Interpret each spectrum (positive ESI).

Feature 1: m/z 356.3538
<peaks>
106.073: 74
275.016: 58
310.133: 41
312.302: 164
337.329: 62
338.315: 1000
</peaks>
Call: Ion formula C22H46NO2+; adduct and structure open. This scan alone may not settle the call. Observed at 10.6 min.

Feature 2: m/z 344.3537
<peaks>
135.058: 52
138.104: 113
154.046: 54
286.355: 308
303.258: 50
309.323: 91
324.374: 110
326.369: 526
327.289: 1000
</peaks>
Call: Tentative composition C21H46NO2+. This scan alone may not settle the call. Some main peaks are unassigned, so the spectrum may be mixed. Observed at 10.6 min.

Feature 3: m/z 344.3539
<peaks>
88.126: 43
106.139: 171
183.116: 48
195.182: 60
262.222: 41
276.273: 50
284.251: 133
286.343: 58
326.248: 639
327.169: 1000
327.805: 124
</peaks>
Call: Ion formula C21H46NO2+; adduct and structure open. This scan alone may not settle the call. Some main peaks are unassigned, so the spectrum may be mixed. Observed at 10.5 min.

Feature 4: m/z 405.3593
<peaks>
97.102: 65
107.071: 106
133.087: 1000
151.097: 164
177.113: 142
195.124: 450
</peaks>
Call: Main product ions: 195.124 C8H19O5+, 151.097 C6H15O4+. C23H49O5+; most likely C23H48O5 as [M+H]+. No structure assigned. Likely class: Organooxygen compounds. Confidence 0.99. Observed at 10.4 min.
Candidates for C23H48O5 [M+H]+, with the chance of each: 2-[2-[2-(2-pentadecoxyethoxy)ethoxy]ethoxy]ethanol, CCCCCCCCCCCCCCCOCCOCCOCCOCCO (30%); none of these (70%)

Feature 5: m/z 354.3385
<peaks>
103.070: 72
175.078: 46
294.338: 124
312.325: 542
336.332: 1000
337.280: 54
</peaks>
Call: Tentative composition C22H44NO2+. This scan alone may not settle the call. Observed at 10.4 min.

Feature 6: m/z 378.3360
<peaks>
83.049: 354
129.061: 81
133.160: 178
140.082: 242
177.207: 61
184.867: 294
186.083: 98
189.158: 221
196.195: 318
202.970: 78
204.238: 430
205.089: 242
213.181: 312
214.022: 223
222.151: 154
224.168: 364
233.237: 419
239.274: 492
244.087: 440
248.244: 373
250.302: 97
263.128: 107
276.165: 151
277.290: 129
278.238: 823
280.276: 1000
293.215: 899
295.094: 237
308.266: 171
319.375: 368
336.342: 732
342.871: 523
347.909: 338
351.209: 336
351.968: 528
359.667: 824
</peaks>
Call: Tentative composition C22H45NNaO2+. This ion alone may not settle the call. Some main peaks are unassigned, so the spectrum may be mixed. Observed at 10.4 min.

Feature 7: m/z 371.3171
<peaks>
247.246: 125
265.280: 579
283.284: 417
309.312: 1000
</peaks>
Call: Tentative composition C22H43O4+. This scan alone may not settle the call. Some main peaks are unassigned, so the spectrum may be mixed. Observed at 10.7 min.

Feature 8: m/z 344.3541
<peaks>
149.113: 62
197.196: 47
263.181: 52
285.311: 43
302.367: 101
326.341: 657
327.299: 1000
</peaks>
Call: Tentative composition C21H46NO2+. This scan alone may not settle the call. Some main peaks are unassigned, so the spectrum may be mixed. Observed at 10.8 min.

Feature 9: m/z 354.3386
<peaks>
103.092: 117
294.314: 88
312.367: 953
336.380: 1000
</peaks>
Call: Tentative composition C22H44NO2+. Some main peaks are unassigned, so the spectrum may be mixed. Observed at 10.9 min.

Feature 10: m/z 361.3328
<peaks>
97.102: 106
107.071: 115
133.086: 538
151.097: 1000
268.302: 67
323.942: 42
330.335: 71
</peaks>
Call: Fragment formulas: 151.097 C6H15O4+, 107.071 C4H11O3+, 97.102 C7H13+. [M+H]+ of C21H44O4; a weak lead is 2-[2-(2-pentadecoxyethoxy)ethoxy]ethanol, CCCCCCCCCCCCCCCOCCOCCOCCO or something close to it. Likely class: Organooxygen compounds. Confidence 0.52. Observed at 10.8 min.
Candidates for C21H44O4 [M+H]+, with the chance of each: 2-[2-(2-pentadecoxyethoxy)ethoxy]ethanol, CCCCCCCCCCCCCCCOCCOCCOCCO (30%); none of these (70%)

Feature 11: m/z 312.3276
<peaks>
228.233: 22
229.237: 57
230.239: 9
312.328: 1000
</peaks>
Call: Tentative composition C20H42NO+. This ion alone may not settle the call. Observed at 10.4 min.

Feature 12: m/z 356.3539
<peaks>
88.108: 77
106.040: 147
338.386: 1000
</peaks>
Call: Tentative composition C22H46NO2+. Some main peaks are unassigned, so the spectrum may be mixed. Observed at 10.4 min.

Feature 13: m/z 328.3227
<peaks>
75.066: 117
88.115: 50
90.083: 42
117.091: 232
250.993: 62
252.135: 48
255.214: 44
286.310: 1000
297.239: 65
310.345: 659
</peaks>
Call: Tentative composition C20H42NO2+. Observed at 10.7 min.

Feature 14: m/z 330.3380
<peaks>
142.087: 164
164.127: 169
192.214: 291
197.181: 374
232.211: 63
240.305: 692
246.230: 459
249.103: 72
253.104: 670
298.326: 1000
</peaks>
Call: Tentative composition C20H44NO2+. Some main peaks are unassigned, so the spectrum may be mixed. Observed at 10.6 min.

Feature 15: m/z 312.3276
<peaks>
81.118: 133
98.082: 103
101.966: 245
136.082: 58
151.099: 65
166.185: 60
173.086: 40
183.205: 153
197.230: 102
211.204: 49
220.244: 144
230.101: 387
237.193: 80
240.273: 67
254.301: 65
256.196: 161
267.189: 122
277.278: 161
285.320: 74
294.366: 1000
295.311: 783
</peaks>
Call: Tentative composition C20H42NO+. This scan alone may not settle the call. Some main peaks are unassigned, so the spectrum may be mixed. Observed at 10.7 min.

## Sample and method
Organism: Homo sapiens
MS platform: LTQ Orbitrap Velos
Preparation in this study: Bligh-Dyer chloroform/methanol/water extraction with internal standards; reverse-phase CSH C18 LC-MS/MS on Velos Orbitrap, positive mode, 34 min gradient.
Material: cells
Strain: HEK293T
Treatment: viral protein orf9b plasmid
Time: 48 h
Title: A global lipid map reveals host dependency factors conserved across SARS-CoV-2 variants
